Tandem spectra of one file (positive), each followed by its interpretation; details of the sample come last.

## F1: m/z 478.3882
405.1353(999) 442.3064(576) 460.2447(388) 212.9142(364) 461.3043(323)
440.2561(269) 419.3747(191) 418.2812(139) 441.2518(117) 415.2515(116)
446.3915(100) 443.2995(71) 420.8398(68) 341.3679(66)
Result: Tentative composition C29H52NO4+. Some main peaks are unassigned, so the spectrum may be mixed. It comes off at 11.7 min.

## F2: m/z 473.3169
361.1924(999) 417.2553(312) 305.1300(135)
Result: Ion C29H46O3P+, likely [M+H]+ of C29H45O3P; structure open. It comes off at 12.6 min.
Candidates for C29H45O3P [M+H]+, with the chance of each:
30% CC(C)(C)c1ccc(OP(C)(=O)Oc2ccc(C(C)(C)C)cc2C(C)(C)C)c(C(C)(C)C)c1
11% bis(2,4-ditert-butylphenyl) methyl phosphite, COP(Oc1ccc(C(C)(C)C)cc1C(C)(C)C)Oc1ccc(C(C)(C)C)cc1C(C)(C)C
4% Cc1cc(C(C)(C)C)c(OP(O)Oc2ccc(C(C)(C)C)cc2C(C)(C)C)c(C(C)(C)C)c1
3% Cc1cc(C(C)(C)C)cc(C(C)(C)C)c1OP(O)Oc1ccc(C(C)(C)C)cc1C(C)(C)C
52% something else
Fragment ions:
305.1300 = C17H22O3P+ (loss of C12H24)
361.1924 = C21H30O3P+ (loss of C8H16)
417.2553 = C25H38O3P+ (loss of C4H8)

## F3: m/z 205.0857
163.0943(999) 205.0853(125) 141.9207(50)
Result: Ion formula C12H13O3+; adduct and structure open. A better scan would help confirm this. Some main peaks are unassigned, so the spectrum may be mixed. It comes off at 11.9 min.

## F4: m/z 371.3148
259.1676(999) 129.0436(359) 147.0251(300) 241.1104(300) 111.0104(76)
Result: Ion formula C22H43O4+; adduct and structure open. A better scan would help confirm this. Some main peaks are unassigned, so the spectrum may be mixed. It comes off at 11.9 min.

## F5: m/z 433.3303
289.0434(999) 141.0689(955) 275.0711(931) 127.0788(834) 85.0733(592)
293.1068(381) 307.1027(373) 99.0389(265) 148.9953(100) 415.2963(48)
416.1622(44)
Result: Tentative composition C27H45O4+. A better scan would help confirm this. Some main peaks are unassigned, so the spectrum may be mixed. It comes off at 14.3 min.

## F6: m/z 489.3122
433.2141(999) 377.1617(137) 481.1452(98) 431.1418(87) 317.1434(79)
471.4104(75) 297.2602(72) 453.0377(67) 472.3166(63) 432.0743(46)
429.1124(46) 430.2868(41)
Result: Ion formula C29H46O4P+; adduct and structure open. A better scan would help confirm this. Some main peaks are unassigned, so the spectrum may be mixed. It comes off at 12.9 min.

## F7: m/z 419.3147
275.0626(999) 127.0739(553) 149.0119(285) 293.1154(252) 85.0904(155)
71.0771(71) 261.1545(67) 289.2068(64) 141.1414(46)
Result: Tentative composition C26H43O4+. A better scan would help confirm this. Some main peaks are unassigned, so the spectrum may be mixed. It comes off at 14.0 min.

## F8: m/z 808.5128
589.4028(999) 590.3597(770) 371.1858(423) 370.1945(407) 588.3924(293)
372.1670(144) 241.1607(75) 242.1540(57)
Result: Tentative composition C48H69N3NaO6+. What was isolated is the M+2 isotope of that ion. It comes off at 14.5 min.

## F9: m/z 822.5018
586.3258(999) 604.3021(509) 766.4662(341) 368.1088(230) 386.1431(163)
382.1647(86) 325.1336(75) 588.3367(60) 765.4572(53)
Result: Ion C48H69N3NaO7+, likely [M+Na]+ of C48H69N3O7; structure open. A better scan would help confirm this. It comes off at 13.8 min.
Candidates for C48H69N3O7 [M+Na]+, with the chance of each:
5% CC(C)(C)c1cc(Cn2c(=O)n(Cc3cc(C(C)(C)C)c(O)c(C(C)(C)C)c3)c(=O)n(Cc3cc(C(C)(C)C)c(O)c(C(C)(C)CO)c3)c2=O)cc(C(C)(C)C)c1O (in silico)
3% CC(C)(C)c1cc(Cn2c(=O)n(Cc3cc(C(C)(C)C)c(O)c(C(C)(C)C)c3)c(=O)n(C(O)c3cc(C(C)(C)C)c(O)c(C(C)(C)C)c3)c2=O)cc(C(C)(C)C)c1O (in silico)
3% CC(C)(C)c1cc(Cn2c(=O)n(Cc3cc(C(C)(C)C)c(O)c(C(C)(C)C)c3)c(=O)n(Cc3cc(C(C)(C)C)c(O)c(C(C)(C)C)c3O)c2=O)cc(C(C)(C)C)c1O (in silico)
89% something else
Fragment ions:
325.1336 = C22H17N2O+
382.1647 = C22H24NO5+

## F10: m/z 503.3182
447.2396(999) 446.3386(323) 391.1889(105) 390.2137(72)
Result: Tentative composition C30H46O4P+. What was isolated is the M+2 isotope of that ion. It comes off at 11.5 min.

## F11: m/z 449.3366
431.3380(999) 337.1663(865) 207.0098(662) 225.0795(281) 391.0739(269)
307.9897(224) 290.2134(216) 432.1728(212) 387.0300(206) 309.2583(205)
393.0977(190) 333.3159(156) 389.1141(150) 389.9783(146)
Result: Tentative composition C26H45N2O4+. A better scan would help confirm this. Some main peaks are unassigned, so the spectrum may be mixed. It comes off at 11.6 min.

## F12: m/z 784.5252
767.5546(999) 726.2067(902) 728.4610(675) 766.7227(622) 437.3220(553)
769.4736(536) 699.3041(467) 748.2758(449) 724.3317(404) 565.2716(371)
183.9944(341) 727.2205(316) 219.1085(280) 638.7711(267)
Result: Tentative composition C48H70N3O6+. Another ion of the same compound would help confirm this. It comes off at 14.7 min.

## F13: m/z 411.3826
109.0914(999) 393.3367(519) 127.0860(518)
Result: Tentative composition C26H51O3+. A better scan would help confirm this. Some main peaks are unassigned, so the spectrum may be mixed. It comes off at 13.6 min.

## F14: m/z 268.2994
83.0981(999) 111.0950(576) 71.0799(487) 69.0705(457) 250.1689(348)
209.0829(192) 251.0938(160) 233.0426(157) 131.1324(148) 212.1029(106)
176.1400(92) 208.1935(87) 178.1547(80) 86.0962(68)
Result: Tentative composition C18H38N+. Some main peaks are unassigned, so the spectrum may be mixed. It comes off at 12.0 min.

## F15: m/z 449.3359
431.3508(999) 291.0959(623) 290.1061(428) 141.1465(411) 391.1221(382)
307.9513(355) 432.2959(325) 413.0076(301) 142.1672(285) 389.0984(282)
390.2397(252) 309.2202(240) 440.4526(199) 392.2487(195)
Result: Tentative composition C26H45N2O4+. A better scan would help confirm this. Some main peaks are unassigned, so the spectrum may be mixed. It comes off at 14.3 min.

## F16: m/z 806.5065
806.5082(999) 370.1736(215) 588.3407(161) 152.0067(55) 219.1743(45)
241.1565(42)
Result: Tentatively CC(C)Cc1cc(Cn2c(=O)n(Cc3cc(CC(C)C)c(O)c(C(C)(C)C)c3)c(=O)n(Cc3cc(CC(C)C)c(O)c(C(C)(C)C)c3)c2=O)cc(C(C)(C)C)c1O or a related isomer (C48H69N3O6, [M+Na]+). Class: Benzene and substituted derivatives. It comes off at 14.4 min.
Candidates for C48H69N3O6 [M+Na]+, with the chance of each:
30% Irganox 3114, CC(C)(C)c1cc(Cn2c(=O)n(Cc3cc(C(C)(C)C)c(O)c(C(C)(C)C)c3)c(=O)n(Cc3cc(C(C)(C)C)c(O)c(C(C)(C)C)c3)c2=O)cc(C(C)(C)C)c1O
3% CC(C)Cc1cc(Cn2c(=O)n(Cc3cc(CC(C)C)c(O)c(C(C)(C)C)c3)c(=O)n(Cc3cc(CC(C)C)c(O)c(C(C)(C)C)c3)c2=O)cc(C(C)(C)C)c1O
67% something else
Fragment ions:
152.0067 = C3H3N3NaO3+
219.1743 = C15H23O+
241.1565 = C15H22NaO+
370.1736 = C18H25N3NaO4+
806.5082 = C48H69N3NaO6+ precursor

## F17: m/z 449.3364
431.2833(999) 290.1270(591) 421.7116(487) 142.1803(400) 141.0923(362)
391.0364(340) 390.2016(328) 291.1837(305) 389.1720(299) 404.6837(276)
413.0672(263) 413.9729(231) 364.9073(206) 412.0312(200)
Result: Ion formula C26H45N2O4+; adduct and structure open. A better scan would help confirm this. Some main peaks are unassigned, so the spectrum may be mixed. It comes off at 13.3 min.

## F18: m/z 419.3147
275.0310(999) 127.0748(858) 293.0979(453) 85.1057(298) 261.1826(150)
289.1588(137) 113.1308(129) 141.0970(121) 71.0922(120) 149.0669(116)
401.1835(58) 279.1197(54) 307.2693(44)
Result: Tentative composition C26H43O4+. Some main peaks are unassigned, so the spectrum may be mixed. It comes off at 13.2 min.

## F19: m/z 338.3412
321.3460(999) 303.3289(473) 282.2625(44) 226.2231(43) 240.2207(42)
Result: Tentative composition C22H44NO+. A better scan would help confirm this. Some main peaks are unassigned, so the spectrum may be mixed. It comes off at 14.3 min.

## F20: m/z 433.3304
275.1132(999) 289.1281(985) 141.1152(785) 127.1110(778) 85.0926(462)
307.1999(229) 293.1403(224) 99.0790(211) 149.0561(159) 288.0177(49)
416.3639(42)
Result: Tentative composition C27H45O4+. A better scan would help confirm this. Some main peaks are unassigned, so the spectrum may be mixed. It comes off at 14.6 min.

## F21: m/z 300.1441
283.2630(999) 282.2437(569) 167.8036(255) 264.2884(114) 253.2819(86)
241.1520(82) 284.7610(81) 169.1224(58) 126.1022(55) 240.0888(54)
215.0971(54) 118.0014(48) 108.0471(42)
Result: Fragments with one fitting formula: 169.1224 C10H17O2+, 126.1022 C6H12N3+. Formula: undetermined. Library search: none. It comes off at 13.7 min.

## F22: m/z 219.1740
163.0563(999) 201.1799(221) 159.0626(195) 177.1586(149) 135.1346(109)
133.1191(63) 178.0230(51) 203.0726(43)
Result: Tentative composition C15H23O+. A better scan would help confirm this. Some main peaks are unassigned, so the spectrum may be mixed. It comes off at 12.7 min.

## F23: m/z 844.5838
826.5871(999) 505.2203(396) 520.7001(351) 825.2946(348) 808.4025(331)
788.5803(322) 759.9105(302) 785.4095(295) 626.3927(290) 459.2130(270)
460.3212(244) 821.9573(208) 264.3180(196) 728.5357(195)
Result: Tentative composition C49H83NO8P+. A better scan would help confirm this. Some main peaks are unassigned, so the spectrum may be mixed. It comes off at 14.4 min.

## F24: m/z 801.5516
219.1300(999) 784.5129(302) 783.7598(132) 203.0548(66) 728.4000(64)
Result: Tentative composition C48H73N4O6+. Another ion of the same compound would help confirm this. Some main peaks are unassigned, so the spectrum may be mixed. It comes off at 14.8 min.

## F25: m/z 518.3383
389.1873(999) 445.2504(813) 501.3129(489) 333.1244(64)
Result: Tentative composition C30H49NO4P+. Another ion of the same compound would help confirm this. It comes off at 11.4 min.
Fragment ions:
333.1244 = C18H22O4P+ (loss of C12H27N)
389.1873 = C22H30O4P+ (loss of C8H19N)
445.2504 = C26H38O4P+ (loss of C4H11N)
501.3129 = C30H46O4P+ (loss of NH3)

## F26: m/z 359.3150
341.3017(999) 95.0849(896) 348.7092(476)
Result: Ion formula C21H43O4+; adduct and structure open. It comes off at 11.8 min.

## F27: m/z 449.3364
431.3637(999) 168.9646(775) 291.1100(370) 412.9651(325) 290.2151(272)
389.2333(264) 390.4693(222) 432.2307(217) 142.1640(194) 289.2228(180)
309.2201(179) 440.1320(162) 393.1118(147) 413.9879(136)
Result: Tentative composition C26H45N2O4+. A better scan would help confirm this. Some main peaks are unassigned, so the spectrum may be mixed. It comes off at 12.5 min.

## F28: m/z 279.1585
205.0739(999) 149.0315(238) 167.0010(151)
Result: Ion formula C16H23O4+; adduct and structure open. A better scan would help confirm this. Some main peaks are unassigned, so the spectrum may be mixed. It comes off at 11.8 min.

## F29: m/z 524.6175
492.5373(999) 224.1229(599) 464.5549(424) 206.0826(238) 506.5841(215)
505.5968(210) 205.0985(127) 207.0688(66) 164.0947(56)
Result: Reads as inorganic or metal-containing ion. A better scan would help confirm this. It comes off at 11.9 min.

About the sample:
Source: Homo sapiens
MS platform: LTQ Velos ETD
Method: lipidomics LC-MS/MS positive mode
Clinical group: reference population (no known metabolic disease)
Material: cerebrospinal fluid
Study: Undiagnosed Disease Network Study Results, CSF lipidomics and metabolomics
